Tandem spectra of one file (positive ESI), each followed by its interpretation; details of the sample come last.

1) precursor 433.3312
57.0729   0.081; 71.0875   0.137; 85.1027   0.146; 127.1485   0.068 = C9H19+; 149.0230   0.430 = C8H5O3+; 275.1639   0.204 = C17H23O3+; 289.1786   0.119 = C18H25O3+; 350.1920   0.048; 350.2343   0.064; 433.3293   1.000 = C27H45O4+ (precursor)
Result: Likely formula C27H44O4 ([M+H]+, ion C27H45O4+). This scan alone may not settle the call. Elutes at 301 s.
Structure candidates for C27H44O4 [M+H]+, most likely first: 2-O-decyl 1-O-nonyl benzene-1,2-dicarboxylate, CCCCCCCCCCOC(=O)c1ccccc1C(=O)OCCCCCCCCC, p=0.07; C=CC(C)(C)OC(=O)C(C)C1CCC2C3C(O)CC4CC(O)CCC4(C)C3CCC12C, p=0.04; something else, p=0.89

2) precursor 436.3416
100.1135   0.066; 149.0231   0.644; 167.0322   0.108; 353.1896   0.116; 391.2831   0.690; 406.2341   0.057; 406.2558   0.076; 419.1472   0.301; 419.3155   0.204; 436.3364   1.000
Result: Losses from the precursor: NH3 to 419.3155, C2H7N to 391.2831. Elutes at 301 s.

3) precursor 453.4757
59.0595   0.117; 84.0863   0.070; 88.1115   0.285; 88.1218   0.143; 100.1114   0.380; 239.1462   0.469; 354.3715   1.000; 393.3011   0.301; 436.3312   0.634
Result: By mass alone: 100.1114 C6H14N+, 88.1115 C5H14N+, 59.0595 C2H7N2+. Elutes at 301 s.

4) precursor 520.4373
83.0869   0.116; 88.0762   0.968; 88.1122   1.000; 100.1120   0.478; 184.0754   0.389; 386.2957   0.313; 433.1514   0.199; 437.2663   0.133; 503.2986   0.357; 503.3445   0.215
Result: Candidate ion formulas, none certain: C32H58NO4+ (52% of fragment height). Under C32H58NO4+: peaks explained: 184.0754 C12H10NO+, 100.1120 C6H14N+, 88.1122 C5H14N+, 88.0762 C4H10NO+. Elutes at 302 s.

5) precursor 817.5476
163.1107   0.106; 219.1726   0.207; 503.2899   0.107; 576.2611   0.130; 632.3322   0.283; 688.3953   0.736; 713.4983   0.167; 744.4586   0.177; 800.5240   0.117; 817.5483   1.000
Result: Losses from the precursor: NH3 to 800.5240. Elutes at 302 s.

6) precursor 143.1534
59.0627   0.104; 60.0462   0.011; 84.0810   0.037 = C5H10N+ loss of C3H9N; 101.1081   0.104 = C5H13N2+ loss of C3H6; 102.0909   0.021; 143.1545   1.000 = C8H19N2+ (precursor)
Result: Likely formula C8H18N2 ([M+H]+, ion C8H19N2+). Class: Organonitrogen compounds. Elutes at 303 s.
Structure candidates for C8H18N2 [M+H]+, most likely first: N,N'-di(propan-2-yl)ethene-1,2-diamine, CC(C)NC=CNC(C)C, p=0.06; N,N'-di(propan-2-yl)ethanimidamide, CC(=NC(C)C)NC(C)C, p=0.06; something else, p=0.88

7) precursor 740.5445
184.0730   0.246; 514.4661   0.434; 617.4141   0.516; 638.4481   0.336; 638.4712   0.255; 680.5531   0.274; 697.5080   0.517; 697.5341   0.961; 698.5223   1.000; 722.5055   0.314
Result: No annotation. Elutes at 305 s.

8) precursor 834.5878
236.2378   0.129 = C16H30N+; 264.2692   0.080 = C18H34N+; 474.4665   0.093 = C32H60NO+; 492.4769   0.730 = C32H62NO2+; 510.4895   0.122 = C32H64NO3+; 654.5331   0.039 = C38H72NO7+; 774.5142   0.028; 816.5836   0.772 = C44H82NO12+ loss of H2O; 834.5926   1.000 = C44H84NO13+ (precursor)
Result: Tentatively the lipid Hex2Cer 32:1;O2 (C44H83NO13, [M+H]+). Elutes at 310 s.

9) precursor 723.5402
540.4762   0.216; 664.4689   0.312 = C36H68NNaO6P+ loss of C3H9N; 723.5424   1.000 = C39H77N2NaO6P+ (precursor)
Result: Tentatively the lipid SM 34:2;O2 (C39H77N2O6P, [M+Na]+). Elutes at 313 s.

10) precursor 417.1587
147.1180   0.070 = C11H15+; 215.1398   0.071; 223.0506   0.041; 229.0021   0.066 = C5H11O6P2+; 271.2051   0.043; 279.1114   0.107 = C8H25O6P2+; 305.0302   0.020; 335.1792   0.065 = C19H28O3P+ loss of H3O3P; 361.0974   0.132 = C15H23O6P2+ loss of C4H8; 417.1616   1.000 = C19H31O6P2+ (precursor)
Result: [M+H]+ of C19H30O6P2; a weak lead is CC(C)(C)c1ccc(OP2OCC3(COP(O)OC3)CO2)c(C(C)(C)C)c1 or something close to it. Class: Benzene and substituted derivatives. Elutes at 319 s.
Structure candidates for C19H30O6P2 [M+H]+, most likely first: CC(C)(C)c1ccc(OP2OCC3(COP(O)OC3)CO2)c(C(C)(C)C)c1, p=0.46; something else, p=0.54

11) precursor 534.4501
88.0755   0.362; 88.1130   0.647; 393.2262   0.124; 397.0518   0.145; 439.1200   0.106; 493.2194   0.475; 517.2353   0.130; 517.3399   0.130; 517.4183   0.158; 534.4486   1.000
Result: By mass alone: 88.1130 C5H14N+, 88.0755 C4H10NO+. Elutes at 321 s.

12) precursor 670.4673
119.0862   0.247 = C9H11+; 385.2961   0.031; 519.3688   0.042 = C31H51O6+; 533.3830   0.030; 653.4426   1.000 = C40H61O7+ loss of NH3; 670.4686   0.465 = C40H64NO7+ (precursor)
Result: Likely formula C40H60O7 ([M+NH4]+, ion C40H64NO7+). Elutes at 322 s.
Structure candidates for C40H60O7 [M+NH4]+, most likely first: CCCCCCCCCCCCCCCCCC(=O)OCC(O)C1OC(c2ccc(C)cc2)OC2COC(c3ccc(C)cc3)OC21, p=0.30; CCCCCCCCCCCCCCCCCC(=O)OCC(O)C1OC(c2ccc(C)c(C)c2)OC2COC(c3ccccc3)OC21 (in silico), p=0.03; CCCCCCCCCCCCCCCC(=O)OCC(O)C1OC(c2ccc(CC)cc2)OC2COC(c3ccc(CC)cc3)OC21 (in silico), p=0.03; something else, p=0.64

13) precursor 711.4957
528.4757   0.627; 652.4676   1.000 = C41H64O6+•
Result: Tentative composition C42H67N2O7+. This ion alone may not settle the call. Elutes at 324 s.

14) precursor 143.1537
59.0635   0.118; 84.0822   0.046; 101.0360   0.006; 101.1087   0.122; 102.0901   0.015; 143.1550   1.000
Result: Tentative composition C8H19N2+. This spectrum alone may not be enough to confirm it. Elutes at 326 s.

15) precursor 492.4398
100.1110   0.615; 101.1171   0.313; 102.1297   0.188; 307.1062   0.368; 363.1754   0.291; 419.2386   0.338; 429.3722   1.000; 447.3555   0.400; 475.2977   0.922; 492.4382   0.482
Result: Tentative composition C31H58NO3+. This scan alone may not settle the call. Elutes at 326 s.

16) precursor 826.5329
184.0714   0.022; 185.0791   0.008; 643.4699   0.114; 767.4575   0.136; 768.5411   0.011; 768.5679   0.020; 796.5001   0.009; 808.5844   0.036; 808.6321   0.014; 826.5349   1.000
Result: Composition C46H78NNaO8P+; not identified further. Elutes at 328 s.

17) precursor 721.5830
184.0734   0.385 = C5H15NO4P+; 721.5859   1.000 = C39H82N2O7P+ (precursor)
Result: Likely formula C39H81N2O7P ([M+H]+, ion C39H82N2O7P+). Elutes at 329 s.

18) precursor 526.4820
85.0292   0.043 = C4H5O2+; 100.1119   0.187 = C6H14N+; 133.0841   0.010; 147.1123   0.018; 247.1539   0.006; 323.1732   0.014; 327.2054   0.048; 467.4049   0.008; 509.4107   0.052; 526.4822   1.000 = C32H64NO4+ (precursor)
Result: Composition C32H64NO4+; not identified further. This scan alone may not settle the call. Elutes at 332 s.

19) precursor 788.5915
184.0730   0.136; 730.5380   1.000 = C40H77NO8P+ loss of C2H6N2; 788.5886   0.242 = C42H83N3O8P+ (precursor)
Result: Tentative composition C42H83N3O8P+. Elutes at 334 s.
Structure candidates for C42H82N3O8P [M+H]+, most likely first: CCCCCCCCCCCCCCCC(=O)OCC(COP(=O)([O-])OCC[N+](C)(C)C)OC(=O)CCCCCCCCCCCCC1(CCCC)N=N1, p=0.14; CCCCCCCCCCCCCCCCCC(=O)OCC(COP(=O)([O-])OCC[N+](C)(C)C)OC(=O)CCCCCCCCCCC1(CCCC)N=N1, p=0.05; CCCCCCCCCCCCCCCCCC(=O)OCC(COP(=O)([O-])OCC[N+](C)(C)C)OC(=O)CCCCC1(CCCCCCCCCC)N=N1, p=0.03; something else, p=0.78

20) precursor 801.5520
203.1433   0.083 = C14H19O+; 219.1740   1.000 = C15H23O+; 728.4641   0.076 = C44H62N3O6+ loss of C4H11N; 784.5259   0.342 = C48H70N3O6+ loss of NH3; 801.5513   0.566 = C48H73N4O6+ (precursor)
Result: Tentatively Irganox 3114, CC(C)(C)c1cc(Cn2c(=O)n(Cc3cc(C(C)(C)C)c(O)c(C(C)(C)C)c3)c(=O)n(Cc3cc(C(C)(C)C)c(O)c(C(C)(C)C)c3)c2=O)cc(C(C)(C)C)c1O (C48H69N3O6, [M+NH4]+). Class: Benzene and substituted derivatives. Elutes at 335 s.
Structure candidates for C48H69N3O6 [M+NH4]+, most likely first: Irganox 3114, CC(C)(C)c1cc(Cn2c(=O)n(Cc3cc(C(C)(C)C)c(O)c(C(C)(C)C)c3)c(=O)n(Cc3cc(C(C)(C)C)c(O)c(C(C)(C)C)c3)c2=O)cc(C(C)(C)C)c1O, p=0.66; something else, p=0.34

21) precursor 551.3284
327.0823   0.328; 383.1426   0.454 = C22H24O4P+; 439.2040   0.919 = C26H32O4P+; 469.3286   0.076; 495.2653   0.598 = C30H40O4P+ loss of C4H8; 551.3273   1.000 = C34H48O4P+ (precursor)
Result: Tentatively bis(2,4-ditert-butylphenyl) phenyl phosphate, CC(C)(C)c1ccc(OP(=O)(Oc2ccccc2)Oc2ccc(C(C)(C)C)cc2C(C)(C)C)c(C(C)(C)C)c1 (C34H47O4P, [M+H]+). Class: Organic phosphoric acids and derivatives. Elutes at 336 s.
Structure candidates for C34H47O4P [M+H]+, most likely first: bis(2,4-ditert-butylphenyl) phenyl phosphate, CC(C)(C)c1ccc(OP(=O)(Oc2ccccc2)Oc2ccc(C(C)(C)C)cc2C(C)(C)C)c(C(C)(C)C)c1, p=0.55; something else, p=0.45

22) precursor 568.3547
327.0784   0.113 = C18H16O4P+; 383.1413   0.194 = C22H24O4P+; 439.2049   0.528 = C26H32O4P+; 495.2676   0.471 = C30H40O4P+ loss of C4H11N; 551.3288   1.000 = C34H48O4P+ loss of NH3; 568.3552   0.133 = C34H51NO4P+ (precursor)
Result: Likely formula C34H47O4P ([M+NH4]+, ion C34H51NO4P+). Elutes at 336 s.
Structure candidates for C34H47O4P [M+NH4]+, most likely first: bis(2,4-ditert-butylphenyl) phenyl phosphate, CC(C)(C)c1ccc(OP(=O)(Oc2ccccc2)Oc2ccc(C(C)(C)C)cc2C(C)(C)C)c(C(C)(C)C)c1, p=0.22; CC(C)(C)c1ccc(OP(=O)(Oc2ccc(C(C)(C)C)cc2)Oc2ccc(C(C)(C)C)cc2C(C)(C)C)cc1 (in silico), p=0.12; something else, p=0.66

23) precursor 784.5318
184.0727   0.210 = C7H10N3O3+; 186.0787   0.034; 203.1440   0.042 = C14H19O+; 219.1733   1.000; 599.5026   0.040; 604.2998   0.049; 643.4678   0.080 = C38H63N2O6+; 725.4604   0.035; 726.5657   0.045; 780.5642   0.059
Result: Likely formula C48H69N3O6 ([M+H]+, ion C48H70N3O6+). Elutes at 339 s.
Structure candidates for C48H69N3O6 [M+H]+, most likely first: Irganox 3114, CC(C)(C)c1cc(Cn2c(=O)n(Cc3cc(C(C)(C)C)c(O)c(C(C)(C)C)c3)c(=O)n(Cc3cc(C(C)(C)C)c(O)c(C(C)(C)C)c3)c2=O)cc(C(C)(C)C)c1O, p=0.30; something else, p=0.70

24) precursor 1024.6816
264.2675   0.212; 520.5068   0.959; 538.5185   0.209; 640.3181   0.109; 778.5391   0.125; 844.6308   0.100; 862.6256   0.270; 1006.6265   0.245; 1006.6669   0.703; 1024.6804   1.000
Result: Tentative composition C52H98NO18+. Elutes at 341 s.

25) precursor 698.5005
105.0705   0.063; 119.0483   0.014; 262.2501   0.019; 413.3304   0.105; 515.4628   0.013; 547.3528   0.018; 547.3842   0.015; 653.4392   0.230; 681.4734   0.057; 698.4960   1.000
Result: Losses from the precursor: NH3 to 681.4734. Candidate ion formulas, none certain: C42H68NO7+ (85% of fragment height). Under C42H68NO7+: fragment formulas: 681.4734 C42H65O7+, 653.4392 C40H61O7+, 515.4628 C38H59+, 119.0483 C8H7O+, 105.0705 C8H9+. Elutes at 342 s.

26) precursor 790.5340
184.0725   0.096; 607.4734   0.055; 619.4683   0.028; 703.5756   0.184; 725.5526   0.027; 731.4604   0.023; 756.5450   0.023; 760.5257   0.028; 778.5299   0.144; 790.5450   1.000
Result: Losses from the precursor: CH2O to 760.5257, H2S to 756.5450, C3H9N to 731.4604. Elutes at 343 s.

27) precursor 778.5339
146.9810   0.014 = C2H5NaO4P+; 184.0730   0.013; 573.4869   0.024; 595.4697   0.112; 719.4601   0.135 = C39H69NaO8P+ loss of C3H9N; 776.0334   0.005; 778.5350   1.000 = C42H78NNaO8P+ (precursor)
Result: Tentative composition C42H78NNaO8P+. Class: Glycerophospholipids. Elutes at 344 s.

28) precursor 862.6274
264.2689   0.272 = C18H34N+; 502.4980   0.111 = C34H64NO+; 520.5063   0.763 = C34H66NO2+; 538.5160   0.153; 677.5483   0.063; 682.5638   0.097 = C40H76NO7+; 782.5714   0.083; 804.5605   0.234 = C43H80O13+•; 844.6118   0.882 = C46H86NO12+ loss of H2O; 862.6201   1.000 = C46H88NO13+ (precursor)
Result: Tentatively the lipid Hex2Cer 34:1;O2 (C46H87NO13, [M+H]+). Elutes at 353 s.

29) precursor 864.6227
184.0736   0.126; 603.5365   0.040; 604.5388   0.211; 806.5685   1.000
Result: Tentatively the lipid Hex2Cer 34:1;O2 (C46H87NO13, [M+H]+). The selected precursor is its M+2 isotope peak. Elutes at 356 s.

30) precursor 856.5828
184.0732   0.128 = C5H15NO4P+; 673.5094   0.012; 711.4803   0.028; 756.5725   0.007 = C46H79NO5P+; 757.5568   0.010 = C46H78O6P+ loss of C4H5NO2; 769.4780   0.053 = C45H70O8P+ loss of C5H13N; 797.4860   0.009; 797.5120   0.008 = C47H74O8P+ loss of C3H9N; 853.8504   0.006; 856.5801   1.000 = C50H83NO8P+ (precursor)
Result: Tentative composition C50H83NO8P+. Elutes at 358 s.

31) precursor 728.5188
146.9812   0.155 = C2H5NaO4P+; 184.0741   0.181; 523.4717   0.245; 544.5065   0.085; 545.4527   0.530; 545.5095   0.414; 668.5028   0.073; 669.4451   0.925 = C35H67NaO8P+ loss of C3H9N; 669.4988   1.000; 726.2159   0.056
Result: Tentative composition C38H76NNaO8P+. Class: Glycerophospholipids. This scan alone may not settle the call. Elutes at 359 s.

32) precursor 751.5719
568.5072   0.155; 692.4998   0.252 = C38H72NNaO6P+ loss of C3H9N; 751.5726   1.000 = C41H81N2NaO6P+ (precursor)
Result: Lipid SM 36:2;O2 (C41H81N2O6P, [M+Na]+); chains and positions are not fixed. Elutes at 360 s.

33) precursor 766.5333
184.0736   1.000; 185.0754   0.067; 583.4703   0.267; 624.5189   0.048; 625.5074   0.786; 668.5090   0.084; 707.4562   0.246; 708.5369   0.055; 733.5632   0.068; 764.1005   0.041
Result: Tentative composition C41H78NNaO8P+. Class: Glycerophospholipids. This scan alone may not settle the call. Elutes at 360 s.

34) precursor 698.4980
119.0852   0.175 = C9H11+; 547.4053   0.032; 681.4703   1.000 = C42H65O7+ loss of NH3; 698.5008   0.434 = C42H68NO7+ (precursor)
Result: Tentative composition C42H68NO7+. Elutes at 367 s.
Structure candidates for C42H64O7 [M+NH4]+, most likely first: CCCCCCCCCCCCCCCCCC(=O)OCC(O)C1OC(c2ccc(C)c(C)c2)OC2COC(c3ccc(C)c(C)c3)OC21, p=0.14; something else, p=0.86

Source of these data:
Sample origin: Homo sapiens
This injection: clinical group: scleroderma, low risk of PAH; treatment: rest; method: reversed-phase LC-MS, positive mode, QTOF; material: plasma
Project: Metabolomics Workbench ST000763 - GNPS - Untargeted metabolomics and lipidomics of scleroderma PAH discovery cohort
